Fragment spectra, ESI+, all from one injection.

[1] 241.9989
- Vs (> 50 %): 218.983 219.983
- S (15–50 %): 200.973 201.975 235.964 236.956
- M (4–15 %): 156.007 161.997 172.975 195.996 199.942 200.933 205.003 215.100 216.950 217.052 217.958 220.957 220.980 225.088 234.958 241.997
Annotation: Likely inorganic or metal-containing ion. (p = 0.80). RT 13 s.

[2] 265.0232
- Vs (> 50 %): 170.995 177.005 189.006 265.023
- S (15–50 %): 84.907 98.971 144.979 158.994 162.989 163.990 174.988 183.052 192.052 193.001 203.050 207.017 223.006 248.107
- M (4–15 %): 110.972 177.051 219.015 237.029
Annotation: Mass differences fit CO to 237.029, CH2O2 to 219.015. RT 13 s.

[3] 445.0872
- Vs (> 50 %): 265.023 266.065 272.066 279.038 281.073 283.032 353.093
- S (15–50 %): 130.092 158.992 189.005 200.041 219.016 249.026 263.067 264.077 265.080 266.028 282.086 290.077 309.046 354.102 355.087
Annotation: Likely metal adduct ion. This scan alone may not settle the call. (p = 0.84). RT 14 s.

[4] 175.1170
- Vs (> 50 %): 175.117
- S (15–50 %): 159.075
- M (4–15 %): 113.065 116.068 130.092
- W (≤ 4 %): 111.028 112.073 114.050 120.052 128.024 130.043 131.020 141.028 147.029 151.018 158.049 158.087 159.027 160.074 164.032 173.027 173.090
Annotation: Ion formula C6H15N4O2+; adduct and structure open. RT 15 s.

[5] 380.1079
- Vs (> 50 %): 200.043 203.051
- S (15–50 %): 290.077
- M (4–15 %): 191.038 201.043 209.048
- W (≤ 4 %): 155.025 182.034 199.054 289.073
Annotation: Mass differences fit C6H12O6 to 200.043. Formula candidates: C17H22N3O3S2+ (100% of fragment height). RT 15 s.

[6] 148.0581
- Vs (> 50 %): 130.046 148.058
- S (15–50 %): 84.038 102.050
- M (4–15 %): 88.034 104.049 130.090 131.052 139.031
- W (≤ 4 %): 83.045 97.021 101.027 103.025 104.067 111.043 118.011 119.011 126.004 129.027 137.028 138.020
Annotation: Ion formula probably C3H11NNaO4+. Another ion of the same compound would help confirm this. RT 16 s.

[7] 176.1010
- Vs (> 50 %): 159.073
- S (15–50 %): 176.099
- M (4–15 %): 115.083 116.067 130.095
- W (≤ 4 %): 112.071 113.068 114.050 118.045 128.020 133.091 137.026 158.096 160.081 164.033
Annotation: Ion formula probably C6H14N3O3+. This scan alone may not settle the call. RT 16 s.

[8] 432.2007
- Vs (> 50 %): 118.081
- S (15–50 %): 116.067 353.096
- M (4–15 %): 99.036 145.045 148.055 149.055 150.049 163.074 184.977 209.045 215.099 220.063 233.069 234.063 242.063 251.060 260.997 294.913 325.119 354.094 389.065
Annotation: Ion formula probably C23H30NO7+. This scan alone may not settle the call. Much of the strong signal is not assigned to this ion. RT 18 s.

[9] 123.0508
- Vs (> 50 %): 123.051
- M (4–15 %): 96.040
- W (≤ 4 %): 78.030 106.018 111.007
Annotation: Ion formula probably CH7N4O3+. This scan alone may not settle the call. (p = 0.83). RT 19 s.
Candidates for CH3N3O3 [M+NH4]+, with the chance of each: 13% Nitrourea, NC(=O)N[N+](=O)[O-]; 87% not listed

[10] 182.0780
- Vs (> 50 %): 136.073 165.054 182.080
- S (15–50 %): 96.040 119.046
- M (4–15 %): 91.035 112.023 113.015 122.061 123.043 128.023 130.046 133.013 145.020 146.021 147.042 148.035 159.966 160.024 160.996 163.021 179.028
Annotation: Ion formula probably C7H13NNaO3+. This scan alone may not settle the call. RT 20 s.

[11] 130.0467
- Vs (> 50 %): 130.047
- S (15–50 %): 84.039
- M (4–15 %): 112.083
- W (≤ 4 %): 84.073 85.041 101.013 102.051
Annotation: Ion formula C3H9NNaO3+; adduct and structure open. This scan alone may not settle the call. RT 20 s.

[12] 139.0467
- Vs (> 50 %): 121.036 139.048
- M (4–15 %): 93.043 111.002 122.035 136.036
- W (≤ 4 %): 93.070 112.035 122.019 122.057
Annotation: Ion formula probably C4H8N2NaO2+. (p = 0.60). RT 20 s.
Assigned peaks: 93.043: C3H6N2Na+ (loss of CH2O2); 121.036: C4H6N2NaO+ (loss of H2O); 139.048: C4H8N2NaO2+ (precursor)

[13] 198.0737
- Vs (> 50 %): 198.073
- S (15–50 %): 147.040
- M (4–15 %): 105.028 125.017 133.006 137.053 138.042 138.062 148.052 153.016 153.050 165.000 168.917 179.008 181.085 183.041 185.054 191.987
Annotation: Ion formula probably C7H13NNaO4+. This scan alone may not settle the call. RT 26 s.

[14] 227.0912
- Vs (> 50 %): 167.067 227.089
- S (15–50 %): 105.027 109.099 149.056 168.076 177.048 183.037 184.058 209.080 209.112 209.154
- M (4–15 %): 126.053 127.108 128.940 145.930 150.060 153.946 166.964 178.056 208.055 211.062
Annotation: Ion formula probably C11H15O5+. Much of the strong signal is not assigned to this ion. RT 28 s.

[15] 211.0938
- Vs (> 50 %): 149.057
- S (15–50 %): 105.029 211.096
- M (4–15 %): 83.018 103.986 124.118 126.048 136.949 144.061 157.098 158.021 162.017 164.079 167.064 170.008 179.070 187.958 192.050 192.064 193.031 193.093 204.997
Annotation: Ion formula C11H15O4+; adduct and structure open. This scan alone may not settle the call. Much of the strong signal is not assigned to this ion. RT 29 s.

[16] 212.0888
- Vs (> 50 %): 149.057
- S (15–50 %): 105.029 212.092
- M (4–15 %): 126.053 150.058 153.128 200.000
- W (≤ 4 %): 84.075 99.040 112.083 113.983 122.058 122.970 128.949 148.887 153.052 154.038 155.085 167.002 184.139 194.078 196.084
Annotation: Likely formula C10H10O4 ([M+NH4]+, ion C10H14NO4+). (p = 0.76). RT 32 s.
Assigned peaks: 149.057: C9H9O2+ (loss of CH5NO2); 212.092: C10H14NO4+ (precursor)
Candidates for C10H10O4 [M+NH4]+, with the chance of each: 19% 2-formyloxyethyl benzoate, O=COCCOC(=O)c1ccccc1 (in silico); 81% not listed

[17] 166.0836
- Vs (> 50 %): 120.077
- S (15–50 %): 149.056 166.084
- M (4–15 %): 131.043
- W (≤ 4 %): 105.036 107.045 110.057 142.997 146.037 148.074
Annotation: Ion formula probably C7H13NNaO2+. Another ion of the same compound would help confirm this. (p = 0.63). RT 34 s.
Assigned peaks: 120.077: C6H11NNa+ (loss of CH2O2); 149.056: C7H10NaO2+ (loss of NH3); 166.084: C7H13NNaO2+ (precursor)

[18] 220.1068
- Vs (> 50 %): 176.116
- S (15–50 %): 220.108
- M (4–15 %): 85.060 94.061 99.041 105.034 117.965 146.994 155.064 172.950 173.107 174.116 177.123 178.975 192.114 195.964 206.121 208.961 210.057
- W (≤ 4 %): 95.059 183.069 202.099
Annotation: Mass differences fit CO2 to 176.116. Formula candidates: C11H14N3O2+ (48% of fragment height). Top candidate: [M+H]+ of C11H13N3O2. If C11H14N3O2+: peaks explained: 192.114 C10H14N3O+, 176.116 C10H14N3+, 105.034 C7H5O+. RT 40 s.

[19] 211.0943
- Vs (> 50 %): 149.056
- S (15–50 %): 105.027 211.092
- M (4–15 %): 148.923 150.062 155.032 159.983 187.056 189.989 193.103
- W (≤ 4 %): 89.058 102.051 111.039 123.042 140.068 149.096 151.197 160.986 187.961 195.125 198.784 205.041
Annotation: Ion formula probably C9H16NaO4+. This scan alone may not settle the call. (p = 0.80). RT 54 s.
Assigned peaks: 149.056: C7H10NaO2+ (loss of C2H6O2); 155.032: C5H8NaO4+ (loss of C4H8); 211.092: C9H16NaO4+ (precursor)

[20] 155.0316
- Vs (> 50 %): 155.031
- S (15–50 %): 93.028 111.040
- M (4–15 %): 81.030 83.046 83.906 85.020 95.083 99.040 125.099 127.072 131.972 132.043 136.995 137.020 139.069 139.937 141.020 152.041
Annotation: Ion formula probably C5H8NaO4+. RT 55 s.

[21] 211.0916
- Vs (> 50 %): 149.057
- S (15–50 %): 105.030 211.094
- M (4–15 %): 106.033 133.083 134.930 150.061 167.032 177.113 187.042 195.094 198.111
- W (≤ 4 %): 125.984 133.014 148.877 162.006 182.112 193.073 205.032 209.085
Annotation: Ion formula probably C9H16NaO4+. This scan alone may not settle the call. (p = 0.73). RT 56 s.
Assigned peaks: 105.030: C5H6NaO+; 149.057: C7H10NaO2+ (loss of C2H6O2); 167.032: C6H8NaO4+ (loss of C3H8); 211.094: C9H16NaO4+ (precursor)

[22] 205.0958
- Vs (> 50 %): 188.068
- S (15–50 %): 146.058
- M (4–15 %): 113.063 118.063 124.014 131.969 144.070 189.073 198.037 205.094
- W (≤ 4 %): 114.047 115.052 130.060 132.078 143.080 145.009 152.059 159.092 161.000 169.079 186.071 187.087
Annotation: Likely Tryptophan, NC(Cc1c[nH]c2ccccc12)C(=O)O (C11H12N2O2, [M+H]+). Likely class: Indoles and derivatives. (p = 0.88). RT 75 s.
Assigned peaks: 118.063: C8H8N+ (loss of C3H5NO2); 146.058: C9H8NO+ (loss of C2H5NO); 188.068: C11H10NO2+ (loss of NH3); 205.094: C11H13N2O2+ (precursor)
Candidates for C11H12N2O2 [M+H]+, with the chance of each: 88% Tryptophan, NC(Cc1c[nH]c2ccccc12)C(=O)O; 12% not listed

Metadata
Source: Homo sapiens
MS platform: maXis
Clinical group: healthy
Material: skin
Study: DrugMetabolism
Keywords: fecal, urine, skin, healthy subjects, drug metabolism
